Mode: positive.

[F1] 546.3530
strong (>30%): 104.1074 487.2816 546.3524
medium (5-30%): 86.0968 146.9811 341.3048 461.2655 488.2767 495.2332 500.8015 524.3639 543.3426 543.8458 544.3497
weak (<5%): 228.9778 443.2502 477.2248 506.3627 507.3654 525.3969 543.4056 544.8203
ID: The ion is C26H54NNaO7P+. Eluted at 504 s.

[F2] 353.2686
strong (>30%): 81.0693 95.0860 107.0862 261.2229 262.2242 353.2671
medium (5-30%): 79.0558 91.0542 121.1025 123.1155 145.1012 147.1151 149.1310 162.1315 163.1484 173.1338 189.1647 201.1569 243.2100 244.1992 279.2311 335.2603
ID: The ion is C21H37O4+. Eluted at 505 s.

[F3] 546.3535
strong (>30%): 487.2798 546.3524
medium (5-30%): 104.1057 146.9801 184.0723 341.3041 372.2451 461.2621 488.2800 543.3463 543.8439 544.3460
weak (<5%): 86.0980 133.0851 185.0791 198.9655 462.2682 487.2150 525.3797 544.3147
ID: Likely the lipid LPC 18:0 (C26H54NO7P, [M+Na]+). Eluted at 505 s.
Peak formulas, by exact mass: 487.2798: C23H45NaO7P+ (loss of C3H9N); 461.2621: C21H43NaO7P+ (loss of C5H11N); 341.3041: C21H41O3+; 185.0791: C7H14NaO4+

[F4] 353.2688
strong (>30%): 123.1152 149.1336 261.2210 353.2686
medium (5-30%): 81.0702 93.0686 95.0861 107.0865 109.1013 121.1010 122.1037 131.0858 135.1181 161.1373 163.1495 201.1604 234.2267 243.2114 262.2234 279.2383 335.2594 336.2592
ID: Tentatively the lipid MG 18:3 (C21H36O4, [M+H]+). Eluted at 506 s.
Peak formulas, by exact mass: 353.2686: C21H37O4+ (precursor); 261.2210: C18H29O+ (loss of C3H8O3); 243.2114: C18H27+; 131.0858: C10H11+; 121.1010: C9H13+; 109.1013: C8H13+; 95.0861: C7H11+; 81.0702: C6H9+

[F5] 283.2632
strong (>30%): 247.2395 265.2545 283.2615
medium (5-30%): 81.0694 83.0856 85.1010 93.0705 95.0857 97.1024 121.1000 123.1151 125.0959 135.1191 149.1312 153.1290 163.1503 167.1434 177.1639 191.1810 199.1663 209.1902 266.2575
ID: C18H35O2+; most likely C18H34O2 as [M+H]+. No structure assigned. Eluted at 508 s.

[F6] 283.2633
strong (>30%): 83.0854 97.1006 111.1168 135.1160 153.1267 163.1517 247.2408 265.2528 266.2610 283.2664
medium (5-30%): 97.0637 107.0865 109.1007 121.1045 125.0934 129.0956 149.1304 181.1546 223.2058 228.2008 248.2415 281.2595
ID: Neutral losses: H2O to 265.2528. Ranked ion formulas (unconfirmed): C18H35O2+ 0.90. Top candidate: [M+H]+ of C18H34O2. Assuming C18H35O2+: assigned ions: 265.2528 C18H33O+, 223.2058 C15H27O+, 153.1267 C10H17O+, 135.1160 C10H15+, 111.1168 C8H15+, 109.1007 C8H13+, 97.1006 C7H13+, 97.0637 C6H9O+, 83.0854 C6H11+. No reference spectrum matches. Eluted at 509 s.

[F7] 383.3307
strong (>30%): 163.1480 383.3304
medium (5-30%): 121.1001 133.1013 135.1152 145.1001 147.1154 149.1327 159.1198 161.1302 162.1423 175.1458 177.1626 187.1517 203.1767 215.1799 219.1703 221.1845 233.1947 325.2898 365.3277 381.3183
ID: Ion formula probably C27H43O+. A better scan would help confirm this. Eluted at 510 s.

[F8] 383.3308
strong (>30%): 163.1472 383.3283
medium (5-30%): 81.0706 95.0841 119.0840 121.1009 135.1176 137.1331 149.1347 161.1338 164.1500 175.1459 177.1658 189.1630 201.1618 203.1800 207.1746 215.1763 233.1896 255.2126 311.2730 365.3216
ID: Ion formula probably C27H43O+. A better scan would help confirm this. Eluted at 510 s.

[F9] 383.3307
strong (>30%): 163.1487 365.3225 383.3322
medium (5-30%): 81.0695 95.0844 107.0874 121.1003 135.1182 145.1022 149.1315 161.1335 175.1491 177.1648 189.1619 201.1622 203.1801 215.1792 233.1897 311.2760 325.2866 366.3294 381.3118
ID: Ion formula probably C27H43O+. A better scan would help confirm this. Eluted at 511 s.

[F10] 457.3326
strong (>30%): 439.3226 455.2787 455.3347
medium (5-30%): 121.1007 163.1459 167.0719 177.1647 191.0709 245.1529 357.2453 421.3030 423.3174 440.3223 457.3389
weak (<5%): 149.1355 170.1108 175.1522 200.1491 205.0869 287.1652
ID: The ion is C29H45O4+. A better scan would help confirm this. Much of the strong signal is not assigned to this ion. Eluted at 513 s.

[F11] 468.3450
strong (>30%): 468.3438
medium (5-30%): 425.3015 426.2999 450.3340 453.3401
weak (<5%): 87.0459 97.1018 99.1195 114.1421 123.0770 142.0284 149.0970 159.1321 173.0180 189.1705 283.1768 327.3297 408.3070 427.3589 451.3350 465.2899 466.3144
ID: Likely the lipid LPE O-18:0 (C23H50NO6P, [M+H]+). A better scan would help confirm this. Eluted at 513 s.
Peak formulas, by exact mass: 468.3438: C23H51NO6P+ (precursor); 450.3340: C23H49NO5P+ (loss of H2O); 425.3015: C21H46O6P+ (loss of C2H5N); 97.1018: C7H13+

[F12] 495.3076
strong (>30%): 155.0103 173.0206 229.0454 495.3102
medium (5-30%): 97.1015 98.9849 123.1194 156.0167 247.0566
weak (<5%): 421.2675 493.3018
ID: C24H48O8P+; most likely C24H47O8P as [M+H]+. No structure assigned. Class: Glycerophospholipids. A better scan would help confirm this. Eluted at 514 s.
Peak formulas, by exact mass: 495.3102: C24H48O8P+ (precursor); 247.0566: C6H16O8P+; 173.0206: C3H10O6P+; 155.0103: C3H8O5P+; 98.9849: H4O4P+; 97.1015: C7H13+

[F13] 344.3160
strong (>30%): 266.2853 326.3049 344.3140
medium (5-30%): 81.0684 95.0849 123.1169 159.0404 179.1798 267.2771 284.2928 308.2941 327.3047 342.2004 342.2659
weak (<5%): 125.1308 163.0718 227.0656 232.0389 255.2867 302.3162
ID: Tentatively the lipid Cer 20:0;O2 (C20H41NO3, [M+H]+). A better scan would help confirm this. Eluted at 515 s.
Peak formulas, by exact mass: 344.3140: C20H42NO3+ (precursor); 326.3049: C20H40NO2+ (loss of H2O); 308.2941: C20H38NO+ (loss of 2 H2O); 179.1798: C13H23+; 123.1169: C9H15+; 95.0849: C7H11+

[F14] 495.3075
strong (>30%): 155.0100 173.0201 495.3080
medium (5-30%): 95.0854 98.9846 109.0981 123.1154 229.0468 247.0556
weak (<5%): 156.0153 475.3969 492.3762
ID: C24H48O8P+; most likely C24H47O8P as [M+H]+. No structure assigned. Class: Glycerophospholipids. Eluted at 515 s.
Peak formulas, by exact mass: 495.3080: C24H48O8P+ (precursor); 229.0468: C6H14O7P+; 173.0201: C3H10O6P+; 155.0100: C3H8O5P+; 98.9846: H4O4P+; 95.0854: C7H11+

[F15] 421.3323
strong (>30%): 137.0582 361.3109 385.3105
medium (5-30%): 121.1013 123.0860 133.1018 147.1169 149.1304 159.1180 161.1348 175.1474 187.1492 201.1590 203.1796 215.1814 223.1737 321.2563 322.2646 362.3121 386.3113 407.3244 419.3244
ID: Ion formula probably C26H45O4+. A better scan would help confirm this. Eluted at 518 s.
Peak formulas, by exact mass: 385.3105: C26H41O2+ (loss of 2 H2O); 361.3109: C24H41O2+ (loss of C2H4O2); 322.2646: C24H34+•; 321.2563: C24H33+; 203.1796: C15H23+; 175.1474: C13H19+; 147.1169: C11H15+; 133.1018: C10H13+; 121.1013: C9H13+

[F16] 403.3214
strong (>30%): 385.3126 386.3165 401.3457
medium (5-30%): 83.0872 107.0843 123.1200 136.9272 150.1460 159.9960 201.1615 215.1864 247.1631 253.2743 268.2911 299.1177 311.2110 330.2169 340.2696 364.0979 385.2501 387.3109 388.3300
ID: Ion formula probably C26H43O3+. A better scan would help confirm this. Much of the strong signal is not assigned to this ion. Eluted at 519 s.

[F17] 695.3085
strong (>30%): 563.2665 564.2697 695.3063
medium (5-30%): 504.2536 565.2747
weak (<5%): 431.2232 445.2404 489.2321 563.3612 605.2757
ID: Tentatively C=Cc1c(C)c2cc3[nH]c(cc4nc(cc5nc(cc1[nH]2)C(C)=C5CCC(=O)OC1OC(CO)C(O)C1O)C(CCC(=O)O)=C4C)c(C)c3C=C or a related isomer (C39H42N4O8, [M+H]+). Eluted at 520 s.
Peak formulas, by exact mass: 695.3063: C39H43N4O8+ (precursor); 605.2757: C36H37N4O5+ (loss of C3H6O3); 504.2536: C34H34NO3+; 431.2232: C29H27N4+
Structure candidates for C39H42N4O8 [M+H]+, most likely first: C=Cc1c(C)c2cc3[nH]c(cc4nc(cc5nc(cc1[nH]2)C(C)=C5CCC(=O)OC1OC(CO)C(O)C1O)C(CCC(=O)O)=C4C)c(C)c3C=C: 0.41; C=CC1=C(C)C2=CC3=NC(=CC4=NC(=CC5=NC(=CC1=N2)C(C)=C5CC)C(C)=C4CCC(=O)O)C(CCC(=O)OC1OCC(O)C(O)C1O)=C3C (in silico): 0.03; not listed: 0.56

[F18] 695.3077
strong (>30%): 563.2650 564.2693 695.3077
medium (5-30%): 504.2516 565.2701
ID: Tentatively C=Cc1c(C)c2cc3[nH]c(cc4nc(cc5nc(cc1[nH]2)C(C)=C5CCC(=O)OC1OC(CO)C(O)C1O)C(CCC(=O)O)=C4C)c(C)c3C=C or a related isomer (C39H42N4O8, [M+H]+). Eluted at 521 s.
Peak formulas, by exact mass: 695.3077: C39H43N4O8+ (precursor); 563.2650: C34H35N4O4+
Structure candidates for C39H42N4O8 [M+H]+, most likely first: C=Cc1c(C)c2cc3[nH]c(cc4nc(cc5nc(cc1[nH]2)C(C)=C5CCC(=O)OC1OC(CO)C(O)C1O)C(CCC(=O)O)=C4C)c(C)c3C=C: 0.41; C=CC1=C(C)C2=CC3=NC(=CC4=NC(=CC5=NC(=CC1=N2)C(C)=C5CC)C(C)=C4CCC(=O)O)C(CCC(=O)OC1OCC(O)C(O)C1O)=C3C (in silico): 0.03; not listed: 0.56

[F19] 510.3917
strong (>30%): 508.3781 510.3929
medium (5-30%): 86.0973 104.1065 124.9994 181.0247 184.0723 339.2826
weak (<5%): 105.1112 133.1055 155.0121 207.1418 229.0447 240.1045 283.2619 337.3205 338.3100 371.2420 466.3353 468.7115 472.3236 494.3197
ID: The ion is C26H57NO6P+. Class: Glycerophospholipids. Eluted at 521 s.
Peak formulas, by exact mass: 510.3929: C26H57NO6P+ (precursor); 283.2619: C18H35O2+; 184.0723: C5H15NO4P+; 124.9994: C2H6O4P+; 104.1065: C5H14NO+; 86.0973: C5H12N+

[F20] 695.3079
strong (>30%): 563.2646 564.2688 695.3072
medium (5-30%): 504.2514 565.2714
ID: Tentatively C=Cc1c(C)c2cc3[nH]c(cc4nc(cc5nc(cc1[nH]2)C(C)=C5CCC(=O)OC1OC(CO)C(O)C1O)C(CCC(=O)O)=C4C)c(C)c3C=C or a related isomer (C39H42N4O8, [M+H]+). Eluted at 522 s.
Peak formulas, by exact mass: 695.3072: C39H43N4O8+ (precursor); 563.2646: C34H35N4O4+
Structure candidates for C39H42N4O8 [M+H]+, most likely first: C=Cc1c(C)c2cc3[nH]c(cc4nc(cc5nc(cc1[nH]2)C(C)=C5CCC(=O)OC1OC(CO)C(O)C1O)C(CCC(=O)O)=C4C)c(C)c3C=C: 0.41; C=CC1=C(C)C2=CC3=NC(=CC4=NC(=CC5=NC(=CC1=N2)C(C)=C5CC)C(C)=C4CCC(=O)O)C(CCC(=O)OC1OCC(O)C(O)C1O)=C3C (in silico): 0.03; not listed: 0.56

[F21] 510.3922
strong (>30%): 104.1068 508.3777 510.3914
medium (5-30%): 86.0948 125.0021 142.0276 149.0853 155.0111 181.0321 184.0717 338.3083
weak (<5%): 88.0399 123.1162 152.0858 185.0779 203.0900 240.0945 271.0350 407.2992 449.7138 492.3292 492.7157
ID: The ion is C26H57NO6P+. Eluted at 522 s.

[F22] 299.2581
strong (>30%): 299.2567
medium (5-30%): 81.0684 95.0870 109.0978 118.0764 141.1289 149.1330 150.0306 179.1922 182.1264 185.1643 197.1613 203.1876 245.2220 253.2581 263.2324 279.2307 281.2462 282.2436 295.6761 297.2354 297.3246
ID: The ion is C18H35O3+. Eluted at 524 s.

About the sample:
Source: Mus musculus
Instrument: Bruker impact HD (Q-TOF)
Preparation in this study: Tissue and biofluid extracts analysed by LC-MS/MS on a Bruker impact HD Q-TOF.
Sample metadata: time: embryonic day 17.5
Study: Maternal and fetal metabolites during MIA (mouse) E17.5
Tags: Microbiome, pregnancy, fetomaternal
